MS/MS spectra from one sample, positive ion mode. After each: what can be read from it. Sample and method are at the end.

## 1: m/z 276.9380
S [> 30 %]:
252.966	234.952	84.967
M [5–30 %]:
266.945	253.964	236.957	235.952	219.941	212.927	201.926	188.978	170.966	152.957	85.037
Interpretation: Reads as inorganic or metal-containing ion. A better scan would help confirm this. (p = 0.67). Retention 1.8 min.

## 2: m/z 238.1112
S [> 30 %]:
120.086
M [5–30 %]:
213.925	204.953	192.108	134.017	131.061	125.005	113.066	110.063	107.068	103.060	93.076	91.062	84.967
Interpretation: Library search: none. Tentative formulas, best first: C9H20NO4S+, score 0.14. Losses from the precursor: CH2O2 to 192.108. Retention 2.6 min.

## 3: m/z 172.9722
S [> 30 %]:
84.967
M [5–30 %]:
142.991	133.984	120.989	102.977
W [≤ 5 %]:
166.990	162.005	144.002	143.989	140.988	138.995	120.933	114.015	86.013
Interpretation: Reads as inorganic or metal-containing ion. (p = 0.80). Retention 2.1 min.

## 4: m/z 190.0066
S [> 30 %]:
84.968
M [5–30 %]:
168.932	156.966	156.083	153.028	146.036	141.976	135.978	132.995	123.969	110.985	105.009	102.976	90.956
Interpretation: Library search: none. No formula scored well. Retention 2.1 min.

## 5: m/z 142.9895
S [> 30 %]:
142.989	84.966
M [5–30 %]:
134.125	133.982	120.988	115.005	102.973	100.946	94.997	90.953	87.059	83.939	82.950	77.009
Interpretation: Reads as inorganic or metal-containing ion. A better scan would help confirm this. (p = 0.78). Retention 2.1 min.

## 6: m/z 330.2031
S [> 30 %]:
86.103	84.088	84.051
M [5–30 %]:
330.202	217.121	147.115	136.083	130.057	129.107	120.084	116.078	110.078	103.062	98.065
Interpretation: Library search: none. No formula scored well. Retention 2.3 min.

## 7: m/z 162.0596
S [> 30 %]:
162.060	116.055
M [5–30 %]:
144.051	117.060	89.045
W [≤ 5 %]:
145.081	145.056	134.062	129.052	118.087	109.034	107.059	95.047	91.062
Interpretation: Best ion formula, uncertain: C6H12NO2S+. A better scan would help confirm this. Retention 2.5 min.

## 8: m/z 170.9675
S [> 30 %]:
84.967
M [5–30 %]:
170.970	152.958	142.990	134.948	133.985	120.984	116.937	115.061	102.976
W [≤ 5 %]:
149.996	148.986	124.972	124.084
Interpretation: Reads as inorganic or metal-containing ion. (p = 0.80). Retention 1.6 min.

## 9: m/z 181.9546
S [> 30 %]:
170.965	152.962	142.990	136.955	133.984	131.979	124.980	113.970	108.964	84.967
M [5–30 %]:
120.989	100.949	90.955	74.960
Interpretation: Reads as inorganic or metal-containing ion. A better scan would help confirm this. (p = 0.78). Retention 1.9 min.

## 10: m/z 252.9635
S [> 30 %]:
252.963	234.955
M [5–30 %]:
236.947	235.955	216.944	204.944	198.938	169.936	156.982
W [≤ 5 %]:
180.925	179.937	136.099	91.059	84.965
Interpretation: Reads as inorganic or metal-containing ion. (p = 0.80). Retention 1.4 min.

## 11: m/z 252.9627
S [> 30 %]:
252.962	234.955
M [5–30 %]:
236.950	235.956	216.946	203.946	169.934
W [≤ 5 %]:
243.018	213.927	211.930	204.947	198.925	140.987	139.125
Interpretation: Reads as inorganic or metal-containing ion. (p = 0.80). Retention 2.1 min.

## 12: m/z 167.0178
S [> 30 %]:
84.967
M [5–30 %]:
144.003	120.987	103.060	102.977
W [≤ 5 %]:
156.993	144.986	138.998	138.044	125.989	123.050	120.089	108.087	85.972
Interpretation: Reads as inorganic or metal-containing ion. (p = 0.80). Retention 2.2 min.

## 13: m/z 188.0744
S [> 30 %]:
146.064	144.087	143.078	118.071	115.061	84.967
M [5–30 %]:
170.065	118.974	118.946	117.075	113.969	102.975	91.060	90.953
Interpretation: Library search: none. No formula scored well. Losses from the precursor: H2O to 170.065, C2H2O to 146.064. Retention 1.9 min.

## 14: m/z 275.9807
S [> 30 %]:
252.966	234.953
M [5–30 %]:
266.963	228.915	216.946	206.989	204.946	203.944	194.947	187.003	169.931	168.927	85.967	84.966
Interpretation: Reads as inorganic or metal-containing ion. A better scan would help confirm this. (p = 0.70). Retention 2.1 min.

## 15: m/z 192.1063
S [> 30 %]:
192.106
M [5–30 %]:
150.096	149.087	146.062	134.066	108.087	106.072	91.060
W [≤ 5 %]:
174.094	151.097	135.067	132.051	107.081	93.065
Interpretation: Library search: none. No formula scored well. Losses from the precursor: C2H2O to 150.096. Retention 2.5 min.

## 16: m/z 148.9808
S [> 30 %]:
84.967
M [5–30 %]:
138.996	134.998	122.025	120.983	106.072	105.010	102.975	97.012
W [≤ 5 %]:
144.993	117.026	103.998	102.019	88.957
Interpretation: Reads as inorganic or metal-containing ion. (p = 0.80). Retention 2.1 min.

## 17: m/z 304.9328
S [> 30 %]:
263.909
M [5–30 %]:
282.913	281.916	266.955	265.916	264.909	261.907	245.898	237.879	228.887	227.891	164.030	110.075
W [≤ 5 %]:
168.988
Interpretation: Reads as inorganic or metal-containing ion. A better scan would help confirm this. (p = 0.78). Retention 1.6 min.

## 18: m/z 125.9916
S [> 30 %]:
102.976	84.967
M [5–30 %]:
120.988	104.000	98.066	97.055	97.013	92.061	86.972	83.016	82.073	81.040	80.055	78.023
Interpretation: Reads as inorganic or metal-containing ion. A better scan would help confirm this. (p = 0.78). Retention 2.3 min.

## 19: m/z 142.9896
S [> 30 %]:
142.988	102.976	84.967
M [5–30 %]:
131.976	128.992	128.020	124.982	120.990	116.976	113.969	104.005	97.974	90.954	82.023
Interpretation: Reads as inorganic or metal-containing ion. (p = 0.80). Retention 1.4 min.

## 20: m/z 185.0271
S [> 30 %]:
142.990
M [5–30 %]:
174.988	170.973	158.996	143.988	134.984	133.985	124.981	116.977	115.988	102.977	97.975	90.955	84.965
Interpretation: Reads as inorganic or metal-containing ion. (p = 0.80). Retention 1.8 min.

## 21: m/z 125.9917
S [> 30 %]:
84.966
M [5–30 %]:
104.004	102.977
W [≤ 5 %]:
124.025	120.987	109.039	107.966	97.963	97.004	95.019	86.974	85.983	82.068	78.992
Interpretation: Reads as inorganic or metal-containing ion. (p = 0.80). Retention 1.8 min.

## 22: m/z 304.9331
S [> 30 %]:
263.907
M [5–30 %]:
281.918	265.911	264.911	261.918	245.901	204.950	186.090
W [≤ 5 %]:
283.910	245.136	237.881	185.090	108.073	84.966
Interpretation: Reads as inorganic or metal-containing ion. (p = 0.80). Retention 2.2 min.

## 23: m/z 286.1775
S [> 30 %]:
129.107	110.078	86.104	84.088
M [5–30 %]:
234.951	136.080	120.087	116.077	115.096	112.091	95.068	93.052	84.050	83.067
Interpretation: Best ion formula, uncertain: C13H24N3O4+. The call may need more than this one scan. Much of the strong signal is not assigned to this ion. Retention 2.3 min.

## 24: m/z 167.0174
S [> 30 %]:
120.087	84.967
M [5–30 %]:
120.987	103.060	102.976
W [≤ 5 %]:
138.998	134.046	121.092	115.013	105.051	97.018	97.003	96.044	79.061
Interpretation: Reads as inorganic or metal-containing ion. A better scan would help confirm this. (p = 0.75). Retention 1.7 min.

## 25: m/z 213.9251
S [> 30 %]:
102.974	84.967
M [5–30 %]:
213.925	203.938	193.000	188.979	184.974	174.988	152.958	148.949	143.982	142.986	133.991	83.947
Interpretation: Reads as inorganic or metal-containing ion. A better scan would help confirm this. (p = 0.77). Retention 1.8 min.

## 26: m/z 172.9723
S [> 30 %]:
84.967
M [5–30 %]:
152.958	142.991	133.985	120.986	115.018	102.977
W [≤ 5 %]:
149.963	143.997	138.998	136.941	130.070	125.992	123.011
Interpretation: Reads as inorganic or metal-containing ion. (p = 0.80). Retention 1.5 min.

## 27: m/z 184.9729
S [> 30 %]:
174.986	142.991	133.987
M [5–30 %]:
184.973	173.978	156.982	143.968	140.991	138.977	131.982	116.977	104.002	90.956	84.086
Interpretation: Reads as inorganic or metal-containing ion. A better scan would help confirm this. (p = 0.78). Retention 2.2 min.

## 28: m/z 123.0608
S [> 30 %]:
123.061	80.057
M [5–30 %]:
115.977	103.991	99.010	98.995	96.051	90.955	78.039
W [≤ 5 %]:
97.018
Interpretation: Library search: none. No formula scored well. Losses from the precursor: HCN to 96.051, CH3NO to 78.039. Retention 2.0 min.

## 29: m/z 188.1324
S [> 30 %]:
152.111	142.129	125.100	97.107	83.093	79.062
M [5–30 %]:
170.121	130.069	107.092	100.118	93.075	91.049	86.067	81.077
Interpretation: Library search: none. No formula scored well. Losses from the precursor: CH2O2 to 142.129. Retention 2.5 min.

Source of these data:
MS platform: impact
Run type: pooled QC
Method: aqueous extract, LC-MS positive
Title: Leishmania major ear infection Apr 2017
Tags: cutaneous leishmaniasis, ear
Accession: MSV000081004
